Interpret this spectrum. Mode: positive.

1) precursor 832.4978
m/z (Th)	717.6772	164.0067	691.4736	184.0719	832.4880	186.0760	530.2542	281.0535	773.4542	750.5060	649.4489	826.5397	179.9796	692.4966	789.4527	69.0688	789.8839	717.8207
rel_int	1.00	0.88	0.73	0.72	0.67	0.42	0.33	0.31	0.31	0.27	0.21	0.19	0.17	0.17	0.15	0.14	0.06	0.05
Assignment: Mass differences fit C2H8NO4P to 691.4736. Low-mass fragments fit 69.0688 C5H9+. No formula scored well. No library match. tR 345 s.

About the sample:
MS platform: 6560 Q-TOF LC/MS
Preparation in this study: Lipid extraction of zebrafish liver; LC-MS/MS on an Agilent 6560 ion mobility Q-TOF, MS2 acquisition of pooled QC samples.
Study design: Untargeted LC-HRMS lipidomics platform applied to zebrafish liver tissue.
Run type: pooled QC
Title: Lipidomics of zebrafish liver tissues
Accession: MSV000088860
